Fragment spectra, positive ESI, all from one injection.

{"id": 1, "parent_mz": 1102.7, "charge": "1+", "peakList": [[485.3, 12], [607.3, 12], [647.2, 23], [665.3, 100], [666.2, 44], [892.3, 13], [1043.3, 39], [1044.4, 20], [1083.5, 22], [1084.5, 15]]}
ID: [M+H]+ of C60H92N8O11; a weak lead is Aureobasidin A, CCC(C)C1NC(=O)C2CCCN2C(=O)C(Cc2ccccc2)N(C)C(=O)C(Cc2ccccc2)NC(=O)C(C(C)C)N(C)C(=O)C(C(C)CC)OC(=O)C(C(C)(C)O)N(C)C(=O)C(CC(C)C)NC(=O)C(C(C)C)N(C)C1=O or something close to it. What was isolated is the M+1 isotope of that ion. Estimated probability 0.52. Eluted at 1827 s. Energy setting: 35.

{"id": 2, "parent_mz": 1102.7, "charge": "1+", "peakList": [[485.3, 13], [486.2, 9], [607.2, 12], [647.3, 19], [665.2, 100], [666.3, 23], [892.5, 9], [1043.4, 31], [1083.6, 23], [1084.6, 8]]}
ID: Likely Aureobasidin A, CCC(C)C1NC(=O)C2CCCN2C(=O)C(Cc2ccccc2)N(C)C(=O)C(Cc2ccccc2)NC(=O)C(C(C)C)N(C)C(=O)C(C(C)CC)OC(=O)C(C(C)(C)O)N(C)C(=O)C(CC(C)C)NC(=O)C(C(C)C)N(C)C1=O or a close isomer (C60H92N8O11, [M+H]+). What was isolated is the M+1 isotope of that ion. Estimated probability 0.76. Eluted at 1828 s. Energy setting: 35.

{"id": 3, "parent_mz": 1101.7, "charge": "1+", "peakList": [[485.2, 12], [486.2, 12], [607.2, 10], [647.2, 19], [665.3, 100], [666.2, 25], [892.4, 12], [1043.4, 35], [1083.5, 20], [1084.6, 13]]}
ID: [M+H]+ of C60H92N8O11; a weak lead is Aureobasidin A, CCC(C)C1NC(=O)C2CCCN2C(=O)C(Cc2ccccc2)N(C)C(=O)C(Cc2ccccc2)NC(=O)C(C(C)C)N(C)C(=O)C(C(C)CC)OC(=O)C(C(C)(C)O)N(C)C(=O)C(CC(C)C)NC(=O)C(C(C)C)N(C)C1=O or something close to it. A better scan would help confirm this. Estimated probability 0.52. Eluted at 1828 s. Energy setting: 35.
Ranked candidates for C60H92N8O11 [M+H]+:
Aureobasidin A, CCC(C)C1NC(=O)C2CCCN2C(=O)C(Cc2ccccc2)N(C)C(=O)C(Cc2ccccc2)NC(=O)C(C(C)C)N(C)C(=O)C(C(C)CC)OC(=O)C(C(C)(C)O)N(C)C(=O)C(CC(C)C)NC(=O)C(C(C)C)N(C)C1=O 52%
not listed 48%

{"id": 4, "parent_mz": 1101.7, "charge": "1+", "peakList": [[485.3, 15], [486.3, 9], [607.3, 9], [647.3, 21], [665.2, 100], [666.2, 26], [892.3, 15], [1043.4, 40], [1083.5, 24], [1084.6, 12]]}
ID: [M+H]+ of C60H92N8O11; a weak lead is Aureobasidin A, CCC(C)C1NC(=O)C2CCCN2C(=O)C(Cc2ccccc2)N(C)C(=O)C(Cc2ccccc2)NC(=O)C(C(C)C)N(C)C(=O)C(C(C)CC)OC(=O)C(C(C)(C)O)N(C)C(=O)C(CC(C)C)NC(=O)C(C(C)C)N(C)C1=O or something close to it. A better scan would help confirm this. Estimated probability 0.57. Eluted at 1829 s. Energy setting: 35.
Ranked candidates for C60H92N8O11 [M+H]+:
Aureobasidin A, CCC(C)C1NC(=O)C2CCCN2C(=O)C(Cc2ccccc2)N(C)C(=O)C(Cc2ccccc2)NC(=O)C(C(C)C)N(C)C(=O)C(C(C)CC)OC(=O)C(C(C)(C)O)N(C)C(=O)C(CC(C)C)NC(=O)C(C(C)C)N(C)C1=O 57%
CCC(C)C1OC(=O)C(C(C)(C)O)N(C)C(=O)C(CC(C)C)NC(=O)C(C(C)C)N(C)C(=O)C(CC(C)C)NC(=O)C2CCCN2C(=O)C(Cc2ccccc2)N(C)C(=O)C(Cc2ccccc2)NC(=O)C(C(C)C)N(C)C1=O 3%
not listed 40%

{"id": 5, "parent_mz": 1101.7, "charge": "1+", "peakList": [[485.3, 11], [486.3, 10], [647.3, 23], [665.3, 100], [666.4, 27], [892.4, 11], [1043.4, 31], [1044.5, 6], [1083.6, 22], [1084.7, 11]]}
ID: [M+H]+ of C60H92N8O11; a weak lead is Aureobasidin A, CCC(C)C1NC(=O)C2CCCN2C(=O)C(Cc2ccccc2)N(C)C(=O)C(Cc2ccccc2)NC(=O)C(C(C)C)N(C)C(=O)C(C(C)CC)OC(=O)C(C(C)(C)O)N(C)C(=O)C(CC(C)C)NC(=O)C(C(C)C)N(C)C1=O or something close to it. Estimated probability 0.61. Eluted at 1830 s. Energy setting: 35.
Ranked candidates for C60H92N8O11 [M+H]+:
Aureobasidin A, CCC(C)C1NC(=O)C2CCCN2C(=O)C(Cc2ccccc2)N(C)C(=O)C(Cc2ccccc2)NC(=O)C(C(C)C)N(C)C(=O)C(C(C)CC)OC(=O)C(C(C)(C)O)N(C)C(=O)C(CC(C)C)NC(=O)C(C(C)C)N(C)C1=O 61%
CCC(C)C1OC(=O)C(C(C)(C)O)N(C)C(=O)C(CC(C)C)NC(=O)C(C(C)C)N(C)C(=O)C(CC(C)C)NC(=O)C2CCCN2C(=O)C(Cc2ccccc2)N(C)C(=O)C(Cc2ccccc2)NC(=O)C(C(C)C)N(C)C1=O 4%
not listed 35%

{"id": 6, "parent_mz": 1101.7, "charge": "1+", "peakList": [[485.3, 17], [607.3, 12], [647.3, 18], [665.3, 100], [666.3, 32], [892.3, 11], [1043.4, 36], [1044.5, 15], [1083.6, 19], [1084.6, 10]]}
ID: [M+H]+ of C60H92N8O11; a weak lead is Aureobasidin A, CCC(C)C1NC(=O)C2CCCN2C(=O)C(Cc2ccccc2)N(C)C(=O)C(Cc2ccccc2)NC(=O)C(C(C)C)N(C)C(=O)C(C(C)CC)OC(=O)C(C(C)(C)O)N(C)C(=O)C(CC(C)C)NC(=O)C(C(C)C)N(C)C1=O or something close to it. Estimated probability 0.56. Eluted at 1831 s. Energy setting: 35.
Ranked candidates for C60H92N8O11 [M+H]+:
Aureobasidin A, CCC(C)C1NC(=O)C2CCCN2C(=O)C(Cc2ccccc2)N(C)C(=O)C(Cc2ccccc2)NC(=O)C(C(C)C)N(C)C(=O)C(C(C)CC)OC(=O)C(C(C)(C)O)N(C)C(=O)C(CC(C)C)NC(=O)C(C(C)C)N(C)C1=O 56%
not listed 44%

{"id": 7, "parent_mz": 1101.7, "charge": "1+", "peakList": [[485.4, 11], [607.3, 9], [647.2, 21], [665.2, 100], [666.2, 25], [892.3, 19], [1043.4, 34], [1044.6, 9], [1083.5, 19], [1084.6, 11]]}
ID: [M+H]+ of C60H92N8O11; a weak lead is Aureobasidin A, CCC(C)C1NC(=O)C2CCCN2C(=O)C(Cc2ccccc2)N(C)C(=O)C(Cc2ccccc2)NC(=O)C(C(C)C)N(C)C(=O)C(C(C)CC)OC(=O)C(C(C)(C)O)N(C)C(=O)C(CC(C)C)NC(=O)C(C(C)C)N(C)C1=O or something close to it. Estimated probability 0.56. Eluted at 1832 s. Energy setting: 35.
Ranked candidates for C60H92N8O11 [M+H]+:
Aureobasidin A, CCC(C)C1NC(=O)C2CCCN2C(=O)C(Cc2ccccc2)N(C)C(=O)C(Cc2ccccc2)NC(=O)C(C(C)C)N(C)C(=O)C(C(C)CC)OC(=O)C(C(C)(C)O)N(C)C(=O)C(CC(C)C)NC(=O)C(C(C)C)N(C)C1=O 56%
not listed 44%

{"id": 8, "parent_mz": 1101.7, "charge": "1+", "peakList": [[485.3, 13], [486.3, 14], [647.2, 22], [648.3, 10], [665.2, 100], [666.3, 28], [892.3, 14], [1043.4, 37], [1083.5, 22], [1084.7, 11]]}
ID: [M+H]+ of C60H92N8O11; a weak lead is Aureobasidin A, CCC(C)C1NC(=O)C2CCCN2C(=O)C(Cc2ccccc2)N(C)C(=O)C(Cc2ccccc2)NC(=O)C(C(C)C)N(C)C(=O)C(C(C)CC)OC(=O)C(C(C)(C)O)N(C)C(=O)C(CC(C)C)NC(=O)C(C(C)C)N(C)C1=O or something close to it. A better scan would help confirm this. Estimated probability 0.57. Eluted at 1833 s. Energy setting: 35.
Ranked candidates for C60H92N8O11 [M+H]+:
Aureobasidin A, CCC(C)C1NC(=O)C2CCCN2C(=O)C(Cc2ccccc2)N(C)C(=O)C(Cc2ccccc2)NC(=O)C(C(C)C)N(C)C(=O)C(C(C)CC)OC(=O)C(C(C)(C)O)N(C)C(=O)C(CC(C)C)NC(=O)C(C(C)C)N(C)C1=O 57%
CCC(C)C1OC(=O)C(C(C)(C)O)N(C)C(=O)C(CC(C)C)NC(=O)C(C(C)C)N(C)C(=O)C(CC(C)C)NC(=O)C2CCCN2C(=O)C(Cc2ccccc2)N(C)C(=O)C(Cc2ccccc2)NC(=O)C(C(C)C)N(C)C1=O 3%
not listed 40%

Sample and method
Acquired on: LTQ-FT (Thermo Fisher Scientific)
Run details: blank or medium control
Study: Arabidopsis thaliana leaf metabolite analysis
